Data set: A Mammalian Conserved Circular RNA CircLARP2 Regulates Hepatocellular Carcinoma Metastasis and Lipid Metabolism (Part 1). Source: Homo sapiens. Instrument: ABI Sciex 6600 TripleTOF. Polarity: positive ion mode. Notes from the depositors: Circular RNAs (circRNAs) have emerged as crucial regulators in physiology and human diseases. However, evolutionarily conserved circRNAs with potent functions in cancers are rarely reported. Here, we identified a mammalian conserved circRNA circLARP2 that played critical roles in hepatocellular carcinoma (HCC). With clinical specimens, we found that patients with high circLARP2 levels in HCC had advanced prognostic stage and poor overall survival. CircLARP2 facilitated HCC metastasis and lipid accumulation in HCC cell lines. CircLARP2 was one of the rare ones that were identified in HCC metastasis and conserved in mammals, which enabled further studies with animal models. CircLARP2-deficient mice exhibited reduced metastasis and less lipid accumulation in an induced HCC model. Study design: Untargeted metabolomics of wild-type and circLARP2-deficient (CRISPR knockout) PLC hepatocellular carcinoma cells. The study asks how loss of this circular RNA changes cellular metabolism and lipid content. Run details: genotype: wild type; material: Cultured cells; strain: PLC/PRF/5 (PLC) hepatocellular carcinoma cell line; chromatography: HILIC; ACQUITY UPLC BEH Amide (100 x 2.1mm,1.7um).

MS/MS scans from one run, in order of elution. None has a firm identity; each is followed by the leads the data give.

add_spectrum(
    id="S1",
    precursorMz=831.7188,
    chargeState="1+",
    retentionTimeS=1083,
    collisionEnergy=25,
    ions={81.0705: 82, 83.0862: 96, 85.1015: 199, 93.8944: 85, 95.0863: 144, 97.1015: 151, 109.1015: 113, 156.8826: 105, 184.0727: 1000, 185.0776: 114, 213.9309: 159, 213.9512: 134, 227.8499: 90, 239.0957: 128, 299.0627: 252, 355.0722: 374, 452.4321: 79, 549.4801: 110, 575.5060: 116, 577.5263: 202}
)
Low-mass fragments fit 109.1015 C8H13+, 97.1015 C7H13+, 85.1015 C6H13+. No confident formula. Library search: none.

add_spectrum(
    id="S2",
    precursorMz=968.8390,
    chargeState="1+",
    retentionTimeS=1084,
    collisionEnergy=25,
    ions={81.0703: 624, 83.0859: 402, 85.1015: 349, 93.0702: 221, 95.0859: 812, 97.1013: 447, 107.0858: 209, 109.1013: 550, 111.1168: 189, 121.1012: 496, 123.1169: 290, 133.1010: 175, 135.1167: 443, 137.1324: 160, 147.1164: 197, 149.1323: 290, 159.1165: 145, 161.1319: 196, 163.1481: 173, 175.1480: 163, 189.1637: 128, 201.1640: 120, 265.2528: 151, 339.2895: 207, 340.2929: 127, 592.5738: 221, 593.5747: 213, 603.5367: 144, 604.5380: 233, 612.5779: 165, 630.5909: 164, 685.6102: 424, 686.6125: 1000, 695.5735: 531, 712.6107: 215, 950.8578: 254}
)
Low-mass fragments fit 163.1481 C12H19+, 159.1165 C12H15+, 149.1323 C11H17+, 137.1324 C10H17+, 135.1167 C10H15+, 133.1010 C10H13+, 123.1169 C9H15+, 121.1012 C9H13+, 111.1168 C8H15+, 109.1013 C8H13+, 107.0858 C8H11+, 97.1013 C7H13+, 95.0859 C7H11+, 93.0702 C7H9+, 85.1015 C6H13+, 83.0859 C6H11+, 81.0703 C6H9+. No confident formula. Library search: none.

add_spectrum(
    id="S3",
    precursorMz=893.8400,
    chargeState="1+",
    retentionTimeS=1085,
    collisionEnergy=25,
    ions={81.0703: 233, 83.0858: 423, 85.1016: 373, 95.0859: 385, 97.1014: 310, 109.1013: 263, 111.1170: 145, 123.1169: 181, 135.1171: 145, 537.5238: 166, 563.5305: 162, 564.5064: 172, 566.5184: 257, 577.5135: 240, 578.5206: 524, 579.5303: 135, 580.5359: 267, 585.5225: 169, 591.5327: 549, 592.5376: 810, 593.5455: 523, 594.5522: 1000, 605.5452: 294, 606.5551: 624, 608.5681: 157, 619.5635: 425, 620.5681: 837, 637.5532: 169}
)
Low-mass fragments fit 135.1171 C10H15+, 123.1169 C9H15+, 111.1170 C8H15+, 109.1013 C8H13+, 97.1014 C7H13+, 95.0859 C7H11+, 85.1016 C6H13+, 83.0858 C6H11+, 81.0703 C6H9+. No confident formula. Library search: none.

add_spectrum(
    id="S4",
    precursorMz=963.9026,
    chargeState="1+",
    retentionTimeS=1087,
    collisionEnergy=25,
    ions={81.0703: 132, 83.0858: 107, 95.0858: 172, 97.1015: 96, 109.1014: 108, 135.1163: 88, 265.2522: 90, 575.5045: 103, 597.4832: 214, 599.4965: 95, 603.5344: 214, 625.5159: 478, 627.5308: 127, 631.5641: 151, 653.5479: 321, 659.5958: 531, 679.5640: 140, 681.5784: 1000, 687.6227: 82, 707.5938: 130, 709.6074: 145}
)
Ion formula probably C60H119N2O6+. Another ion of the same compound would help confirm this. Estimated probability 0.89. The spectrum may be mixed.
Assigned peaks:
709.6074: C42H81N2O6+
681.5784: C40H77N2O6+
659.5958: C38H79N2O6+
653.5479: C38H73N2O6+
631.5641: C36H75N2O6+
627.5308: C36H71N2O6+
625.5159: C36H69N2O6+
597.4832: C34H65N2O6+
265.2522: C18H33O+
135.1163: C10H15+
109.1014: C8H13+
97.1015: C7H13+
95.0858: C7H11+
83.0858: C6H11+
81.0703: C6H9+

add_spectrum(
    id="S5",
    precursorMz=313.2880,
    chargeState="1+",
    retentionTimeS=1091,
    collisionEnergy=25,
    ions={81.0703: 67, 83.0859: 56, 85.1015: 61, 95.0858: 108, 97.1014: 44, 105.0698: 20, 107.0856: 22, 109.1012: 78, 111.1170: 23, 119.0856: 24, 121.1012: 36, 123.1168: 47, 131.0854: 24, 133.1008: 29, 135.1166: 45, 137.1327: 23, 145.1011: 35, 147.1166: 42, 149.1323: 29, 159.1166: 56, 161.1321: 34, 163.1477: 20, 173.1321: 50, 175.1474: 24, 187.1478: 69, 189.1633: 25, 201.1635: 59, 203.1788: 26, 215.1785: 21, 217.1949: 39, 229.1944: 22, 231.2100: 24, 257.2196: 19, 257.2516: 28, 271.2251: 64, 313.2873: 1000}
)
Ranked ion formulas (unconfirmed): C23H37+ (score 0.89, explains 94%). If C23H37+: assigned ions: 231.2100 C17H27+, 229.1944 C17H25+, 217.1949 C16H25+, 203.1788 C15H23+, 201.1635 C15H21+, 189.1633 C14H21+, 187.1478 C14H19+, 175.1474 C13H19+, 173.1321 C13H17+, 163.1477 C12H19+, 161.1321 C12H17+, 159.1166 C12H15+, 149.1323 C11H17+, 147.1166 C11H15+, 145.1011 C11H13+, 137.1327 C10H17+, 135.1166 C10H15+, 133.1008 C10H13+, 131.0854 C10H11+, 123.1168 C9H15+, 121.1012 C9H13+, 119.0856 C9H11+, 111.1170 C8H15+, 109.1012 C8H13+, 107.0856 C8H11+, 105.0698 C8H9+, 97.1014 C7H13+, 95.0858 C7H11+, 85.1015 C6H13+, 83.0859 C6H11+, 81.0703 C6H9+. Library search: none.

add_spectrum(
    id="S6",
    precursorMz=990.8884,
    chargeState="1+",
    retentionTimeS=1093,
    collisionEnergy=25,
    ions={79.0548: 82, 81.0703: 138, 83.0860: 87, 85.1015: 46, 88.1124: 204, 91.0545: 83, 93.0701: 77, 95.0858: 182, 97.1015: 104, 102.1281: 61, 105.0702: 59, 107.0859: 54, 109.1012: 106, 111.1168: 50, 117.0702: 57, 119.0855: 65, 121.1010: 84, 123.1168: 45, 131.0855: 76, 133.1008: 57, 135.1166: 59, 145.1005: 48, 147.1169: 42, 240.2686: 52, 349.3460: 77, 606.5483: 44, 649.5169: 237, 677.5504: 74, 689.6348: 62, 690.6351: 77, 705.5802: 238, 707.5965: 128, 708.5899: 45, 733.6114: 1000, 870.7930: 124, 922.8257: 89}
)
Low-mass fragments fit 135.1166 C10H15+, 133.1008 C10H13+, 131.0855 C10H11+, 121.1010 C9H13+, 119.0855 C9H11+, 117.0702 C9H9+, 109.1012 C8H13+, 107.0859 C8H11+, 105.0702 C8H9+, 102.1281 C6H16N+, 97.1015 C7H13+, 95.0858 C7H11+, 93.0701 C7H9+, 91.0545 C7H7+, 88.1124 C5H14N+, 83.0860 C6H11+, 81.0703 C6H9+, 79.0548 C6H7+. No confident formula. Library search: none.

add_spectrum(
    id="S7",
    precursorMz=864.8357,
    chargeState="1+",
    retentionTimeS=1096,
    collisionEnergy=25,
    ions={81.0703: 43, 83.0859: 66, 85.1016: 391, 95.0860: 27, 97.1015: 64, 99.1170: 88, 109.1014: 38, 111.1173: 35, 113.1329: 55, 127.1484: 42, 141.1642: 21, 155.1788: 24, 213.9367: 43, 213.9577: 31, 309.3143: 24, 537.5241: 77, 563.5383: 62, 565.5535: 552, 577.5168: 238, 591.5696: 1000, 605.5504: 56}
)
The ion is C55H110NO5+.

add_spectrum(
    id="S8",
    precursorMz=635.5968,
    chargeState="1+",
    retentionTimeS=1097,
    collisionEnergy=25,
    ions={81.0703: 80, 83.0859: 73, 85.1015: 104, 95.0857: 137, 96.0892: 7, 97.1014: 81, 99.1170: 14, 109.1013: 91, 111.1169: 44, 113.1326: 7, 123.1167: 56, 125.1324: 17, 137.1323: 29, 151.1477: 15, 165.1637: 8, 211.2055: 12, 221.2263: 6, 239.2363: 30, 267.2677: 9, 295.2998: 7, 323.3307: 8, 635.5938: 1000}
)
Ranked ion formulas (unconfirmed): C41H79O4+ (score 0.86, explains 90%). Top candidate: [M+H]+ of C41H78O4. If C41H79O4+: fragments: 323.3307 C22H43O+, 295.2998 C20H39O+, 267.2677 C18H35O+, 239.2363 C16H31O+, 221.2263 C16H29+, 211.2055 C14H27O+, 165.1637 C12H21+, 151.1477 C11H19+, 137.1323 C10H17+, 125.1324 C9H17+, 123.1167 C9H15+, 113.1326 C8H17+, 111.1169 C8H15+, 109.1013 C8H13+, 99.1170 C7H15+, 97.1014 C7H13+, 95.0857 C7H11+, 85.1015 C6H13+, 83.0859 C6H11+, 81.0703 C6H9+. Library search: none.

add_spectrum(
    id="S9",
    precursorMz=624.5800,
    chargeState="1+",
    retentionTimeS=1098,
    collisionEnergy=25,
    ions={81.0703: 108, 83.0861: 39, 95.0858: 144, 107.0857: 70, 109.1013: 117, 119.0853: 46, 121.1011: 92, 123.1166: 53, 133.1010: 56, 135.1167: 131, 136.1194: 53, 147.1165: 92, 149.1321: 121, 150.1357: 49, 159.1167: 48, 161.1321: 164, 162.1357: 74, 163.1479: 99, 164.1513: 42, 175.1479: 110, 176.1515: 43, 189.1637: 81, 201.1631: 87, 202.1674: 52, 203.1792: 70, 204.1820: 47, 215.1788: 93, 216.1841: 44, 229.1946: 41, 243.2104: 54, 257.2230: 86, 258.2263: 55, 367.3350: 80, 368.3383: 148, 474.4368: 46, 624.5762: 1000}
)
Low-mass fragments fit 163.1479 C12H19+, 161.1321 C12H17+, 159.1167 C12H15+, 149.1321 C11H17+, 147.1165 C11H15+, 135.1167 C10H15+, 133.1010 C10H13+, 123.1166 C9H15+, 121.1011 C9H13+, 119.0853 C9H11+, 109.1013 C8H13+, 107.0857 C8H11+, 95.0858 C7H11+, 83.0861 C6H11+, 81.0703 C6H9+. No confident formula. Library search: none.

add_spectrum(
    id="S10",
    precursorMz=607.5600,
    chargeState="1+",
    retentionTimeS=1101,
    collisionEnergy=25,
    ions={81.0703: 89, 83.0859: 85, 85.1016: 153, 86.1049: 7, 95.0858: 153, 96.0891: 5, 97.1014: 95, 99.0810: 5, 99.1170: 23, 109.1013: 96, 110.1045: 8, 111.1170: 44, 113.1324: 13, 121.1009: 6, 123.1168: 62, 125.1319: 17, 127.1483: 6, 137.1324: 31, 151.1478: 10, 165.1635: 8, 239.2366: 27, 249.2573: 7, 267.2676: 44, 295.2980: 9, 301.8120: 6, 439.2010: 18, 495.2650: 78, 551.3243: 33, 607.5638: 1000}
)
Low-mass fragments fit 165.1635 C12H21+, 151.1478 C11H19+, 137.1324 C10H17+, 123.1168 C9H15+, 113.1324 C8H17+, 111.1170 C8H15+, 109.1013 C8H13+, 99.1170 C7H15+, 97.1014 C7H13+, 95.0858 C7H11+, 85.1016 C6H13+, 83.0859 C6H11+, 81.0703 C6H9+. No confident formula. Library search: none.

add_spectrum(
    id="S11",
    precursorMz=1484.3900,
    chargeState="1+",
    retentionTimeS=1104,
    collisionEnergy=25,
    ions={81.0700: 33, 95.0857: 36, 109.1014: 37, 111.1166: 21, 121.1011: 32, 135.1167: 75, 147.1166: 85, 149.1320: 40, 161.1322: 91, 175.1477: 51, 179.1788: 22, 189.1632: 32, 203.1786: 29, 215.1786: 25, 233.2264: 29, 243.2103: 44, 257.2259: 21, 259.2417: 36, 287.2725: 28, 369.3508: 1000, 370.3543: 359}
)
Low-mass fragments fit 161.1322 C12H17+, 147.1166 C11H15+, 135.1167 C10H15+. No confident formula. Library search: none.

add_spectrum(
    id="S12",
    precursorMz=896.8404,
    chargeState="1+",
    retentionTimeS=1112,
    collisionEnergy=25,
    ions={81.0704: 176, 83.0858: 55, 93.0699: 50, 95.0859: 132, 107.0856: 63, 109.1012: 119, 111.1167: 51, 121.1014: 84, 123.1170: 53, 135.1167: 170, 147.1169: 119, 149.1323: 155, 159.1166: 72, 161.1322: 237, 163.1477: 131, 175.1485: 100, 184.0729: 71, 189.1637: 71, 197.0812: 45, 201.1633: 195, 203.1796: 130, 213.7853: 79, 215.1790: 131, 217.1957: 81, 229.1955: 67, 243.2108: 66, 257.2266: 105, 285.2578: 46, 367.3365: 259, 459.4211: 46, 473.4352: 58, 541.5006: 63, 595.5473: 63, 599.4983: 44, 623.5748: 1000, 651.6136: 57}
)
Low-mass fragments fit 161.1322 C12H17+, 159.1166 C12H15+, 149.1323 C11H17+, 147.1169 C11H15+, 135.1167 C10H15+, 123.1170 C9H15+, 121.1014 C9H13+, 111.1167 C8H15+, 109.1012 C8H13+, 107.0856 C8H11+, 95.0859 C7H11+, 93.0699 C7H9+, 83.0858 C6H11+, 81.0704 C6H9+. No confident formula. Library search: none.

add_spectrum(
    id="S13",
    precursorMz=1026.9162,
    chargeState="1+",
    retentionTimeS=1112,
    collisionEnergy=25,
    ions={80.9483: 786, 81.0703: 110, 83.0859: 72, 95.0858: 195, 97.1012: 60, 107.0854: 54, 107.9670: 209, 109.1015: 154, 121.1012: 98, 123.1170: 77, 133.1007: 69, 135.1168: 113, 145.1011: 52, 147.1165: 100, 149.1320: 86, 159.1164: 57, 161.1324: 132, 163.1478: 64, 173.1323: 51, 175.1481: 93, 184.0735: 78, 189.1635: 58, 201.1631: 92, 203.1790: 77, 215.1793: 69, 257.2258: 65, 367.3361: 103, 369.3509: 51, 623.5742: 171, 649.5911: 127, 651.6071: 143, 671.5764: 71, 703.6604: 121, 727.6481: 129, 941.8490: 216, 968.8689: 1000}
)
Low-mass fragments fit 173.1323 C13H17+, 163.1478 C12H19+, 161.1324 C12H17+, 159.1164 C12H15+, 147.1165 C11H15+, 145.1011 C11H13+, 135.1168 C10H15+, 123.1170 C9H15+, 121.1012 C9H13+, 109.1015 C8H13+, 107.0854 C8H11+, 97.1012 C7H13+, 95.0858 C7H11+, 83.0859 C6H11+, 81.0703 C6H9+. No confident formula. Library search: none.

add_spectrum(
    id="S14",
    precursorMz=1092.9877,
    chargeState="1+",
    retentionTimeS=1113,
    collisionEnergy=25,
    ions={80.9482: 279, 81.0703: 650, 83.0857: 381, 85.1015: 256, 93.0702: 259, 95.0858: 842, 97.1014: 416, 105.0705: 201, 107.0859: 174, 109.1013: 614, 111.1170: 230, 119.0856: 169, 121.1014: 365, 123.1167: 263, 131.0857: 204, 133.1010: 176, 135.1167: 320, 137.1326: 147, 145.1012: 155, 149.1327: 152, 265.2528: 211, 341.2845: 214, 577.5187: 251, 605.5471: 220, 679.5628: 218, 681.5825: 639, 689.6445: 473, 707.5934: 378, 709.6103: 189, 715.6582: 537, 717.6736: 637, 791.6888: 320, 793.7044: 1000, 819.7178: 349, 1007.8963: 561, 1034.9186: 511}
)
Ion formula probably C71H130NO6+. Estimated probability 0.79.
Assigned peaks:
715.6582: C47H87O4+
689.6445: C45H85O4+
681.5825: C45H77O4+
341.2845: C24H37O+
265.2528: C18H33O+
149.1327: C11H17+
145.1012: C11H13+
137.1326: C10H17+
135.1167: C10H15+
133.1010: C10H13+
131.0857: C10H11+
123.1167: C9H15+
121.1014: C9H13+
119.0856: C9H11+
111.1170: C8H15+
109.1013: C8H13+
107.0859: C8H11+
105.0705: C8H9+
97.1014: C7H13+
95.0858: C7H11+
93.0702: C7H9+
85.1015: C6H13+
83.0857: C6H11+
81.0703: C6H9+

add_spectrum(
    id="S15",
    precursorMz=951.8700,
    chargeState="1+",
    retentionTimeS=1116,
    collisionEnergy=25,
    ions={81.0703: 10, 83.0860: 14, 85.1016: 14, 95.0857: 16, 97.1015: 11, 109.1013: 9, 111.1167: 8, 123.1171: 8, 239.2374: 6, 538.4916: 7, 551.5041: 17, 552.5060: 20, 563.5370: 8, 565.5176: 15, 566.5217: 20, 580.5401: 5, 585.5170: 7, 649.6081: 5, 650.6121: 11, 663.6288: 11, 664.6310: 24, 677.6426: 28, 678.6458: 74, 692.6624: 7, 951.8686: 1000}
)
Ion formula probably C61H116NaO5+. Another ion of the same compound would help confirm this. Estimated probability 0.83.
Assigned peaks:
951.8686: C61H116NaO5+ (precursor)
565.5176: C34H70NaO4+
563.5370: C35H72NaO3+
551.5041: C35H67O4+
239.2374: C16H31O+
123.1171: C9H15+
111.1167: C8H15+
109.1013: C8H13+
97.1015: C7H13+
95.0857: C7H11+
85.1016: C6H13+
83.0860: C6H11+
81.0703: C6H9+

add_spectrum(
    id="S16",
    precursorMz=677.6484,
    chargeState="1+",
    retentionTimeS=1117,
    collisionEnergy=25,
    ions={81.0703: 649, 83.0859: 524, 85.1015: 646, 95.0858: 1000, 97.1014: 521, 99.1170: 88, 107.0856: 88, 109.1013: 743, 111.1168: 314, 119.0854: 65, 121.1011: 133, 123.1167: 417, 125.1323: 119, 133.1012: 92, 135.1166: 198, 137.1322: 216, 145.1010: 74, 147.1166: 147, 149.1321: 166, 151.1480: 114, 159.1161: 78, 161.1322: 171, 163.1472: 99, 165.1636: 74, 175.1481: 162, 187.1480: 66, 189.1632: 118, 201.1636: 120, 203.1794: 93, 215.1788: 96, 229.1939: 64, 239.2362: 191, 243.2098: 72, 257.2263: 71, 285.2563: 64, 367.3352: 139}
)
Low-mass fragments fit 165.1636 C12H21+, 161.1322 C12H17+, 151.1480 C11H19+, 149.1321 C11H17+, 147.1166 C11H15+, 145.1010 C11H13+, 137.1322 C10H17+, 135.1166 C10H15+, 133.1012 C10H13+, 125.1323 C9H17+, 123.1167 C9H15+, 121.1011 C9H13+, 119.0854 C9H11+, 111.1168 C8H15+, 109.1013 C8H13+, 107.0856 C8H11+, 99.1170 C7H15+, 97.1014 C7H13+, 95.0858 C7H11+, 85.1015 C6H13+, 83.0859 C6H11+, 81.0703 C6H9+. No confident formula. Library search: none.
